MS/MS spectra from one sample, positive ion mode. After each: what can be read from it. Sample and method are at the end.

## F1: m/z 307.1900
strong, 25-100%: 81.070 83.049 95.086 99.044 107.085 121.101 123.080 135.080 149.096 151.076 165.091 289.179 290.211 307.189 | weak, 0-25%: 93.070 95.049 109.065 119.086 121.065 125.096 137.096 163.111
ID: The ion is C18H27O4+. A better scan would help confirm this. Confidence 0.94. Eluted at 240 s.
Assigned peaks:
  81.070 = C6H9+
  83.049 = C5H7O+
  93.070 = C7H9+
  95.049 = C6H7O+
  95.086 = C7H11+
  99.044 = C5H7O2+
  107.085 = C8H11+
  109.065 = C7H9O+
  119.086 = C9H11+
  121.065 = C8H9O+
  121.101 = C9H13+
  123.080 = C8H11O+
  125.096 = C8H13O+
  135.080 = C9H11O+
  137.096 = C9H13O+
  149.096 = C10H13O+
  151.076 = C9H11O2+
  163.111 = C11H15O+
  165.091 = C10H13O2+
  289.179 = C18H25O3+ loss of H2O
  307.189 = C18H27O4+ (precursor)

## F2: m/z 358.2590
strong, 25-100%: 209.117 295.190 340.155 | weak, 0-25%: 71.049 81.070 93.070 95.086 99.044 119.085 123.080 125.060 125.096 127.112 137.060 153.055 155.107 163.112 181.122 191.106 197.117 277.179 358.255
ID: Ion formula probably C19H36NO5+. A better scan would help confirm this. Eluted at 241 s.

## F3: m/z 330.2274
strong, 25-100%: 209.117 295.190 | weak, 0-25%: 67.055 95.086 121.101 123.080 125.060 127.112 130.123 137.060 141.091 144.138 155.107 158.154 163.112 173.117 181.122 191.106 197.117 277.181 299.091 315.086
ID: Ion C17H32NO5+, likely [M+NH4]+ of C17H28O5; structure open. Some main peaks are unassigned, so the spectrum may be mixed. Eluted at 242 s.

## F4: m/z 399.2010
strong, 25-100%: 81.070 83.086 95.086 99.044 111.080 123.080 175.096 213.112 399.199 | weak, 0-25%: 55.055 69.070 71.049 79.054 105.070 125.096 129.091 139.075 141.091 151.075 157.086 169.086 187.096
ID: Ion formula probably C20H31O8+. Confidence 0.78. Eluted at 243 s.
Assigned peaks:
  55.055 = C4H7+
  69.070 = C5H9+
  71.049 = C4H7O+
  79.054 = C6H7+
  81.070 = C6H9+
  83.086 = C6H11+
  95.086 = C7H11+
  99.044 = C5H7O2+
  105.070 = C8H9+
  111.080 = C7H11O+
  123.080 = C8H11O+
  125.096 = C8H13O+
  129.091 = C7H13O2+
  139.075 = C8H11O2+
  141.091 = C8H13O2+
  151.075 = C9H11O2+
  157.086 = C8H13O3+
  169.086 = C9H13O3+
  175.096 = C8H15O4+
  187.096 = C9H15O4+
  213.112 = C11H17O4+
  399.199 = C20H31O8+ (precursor)

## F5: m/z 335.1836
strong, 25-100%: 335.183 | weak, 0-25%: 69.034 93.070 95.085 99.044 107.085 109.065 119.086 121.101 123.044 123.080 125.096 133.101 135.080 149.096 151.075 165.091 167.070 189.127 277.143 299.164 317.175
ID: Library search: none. No confident formula. Mass differences fit C6H10O4 to 189.127. Fragments with one fitting formula: 149.096 C10H13O+, 135.080 C9H11O+, 133.101 C10H13+, 125.096 C8H13O+, 123.080 C8H11O+, 123.044 C7H7O2+, 121.101 C9H13+, 119.086 C9H11+, 109.065 C7H9O+, 107.085 C8H11+, 99.044 C5H7O2+, 95.085 C7H11+, 93.070 C7H9+, 69.034 C4H5O+. Eluted at 244 s.

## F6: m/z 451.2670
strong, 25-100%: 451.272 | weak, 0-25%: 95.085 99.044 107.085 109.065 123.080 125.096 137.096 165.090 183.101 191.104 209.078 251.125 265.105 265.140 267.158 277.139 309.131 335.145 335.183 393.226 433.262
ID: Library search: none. No confident formula. Fragments with one fitting formula: 137.096 C9H13O+, 125.096 C8H13O+, 123.080 C8H11O+, 109.065 C7H9O+, 107.085 C8H11+, 99.044 C5H7O2+, 95.085 C7H11+. Eluted at 244 s.

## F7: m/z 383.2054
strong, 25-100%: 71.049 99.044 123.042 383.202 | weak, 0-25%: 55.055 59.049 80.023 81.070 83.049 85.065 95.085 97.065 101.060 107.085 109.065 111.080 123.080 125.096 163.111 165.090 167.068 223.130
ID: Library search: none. No confident formula. Fragments with one fitting formula: 125.096 C8H13O+, 123.080 C8H11O+, 109.065 C7H9O+, 107.085 C8H11+, 101.060 C5H9O2+, 99.044 C5H7O2+, 97.065 C6H9O+, 95.085 C7H11+, 83.049 C5H7O+, 81.070 C6H9+, 71.049 C4H7O+, 55.055 C4H7+. Eluted at 244 s.

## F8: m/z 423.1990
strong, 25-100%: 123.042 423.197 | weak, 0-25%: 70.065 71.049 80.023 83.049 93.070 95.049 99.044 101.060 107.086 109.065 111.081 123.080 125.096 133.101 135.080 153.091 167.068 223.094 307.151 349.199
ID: Ion formula probably C20H32NaO8+. Another ion of the same compound would help confirm this. Confidence 0.57. Eluted at 245 s.
Assigned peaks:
  71.049 = C4H7O+
  83.049 = C5H7O+
  93.070 = C7H9+
  95.049 = C6H7O+
  99.044 = C5H7O2+
  101.060 = C5H9O2+
  107.086 = C8H11+
  109.065 = C7H9O+
  111.081 = C7H11O+
  123.042 = C5H8NaO2+
  123.080 = C8H11O+
  125.096 = C8H13O+
  133.101 = C10H13+
  135.080 = C9H11O+
  153.091 = C9H13O2+
  167.068 = C7H12NaO3+
  223.094 = C10H16NaO4+
  307.151 = C15H24NaO5+
  349.199 = C18H30NaO5+ loss of C2H2O3
  423.197 = C20H32NaO8+ (precursor)

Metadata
Source given for the study: environmental samples
Instrument: Q Exactive
Method: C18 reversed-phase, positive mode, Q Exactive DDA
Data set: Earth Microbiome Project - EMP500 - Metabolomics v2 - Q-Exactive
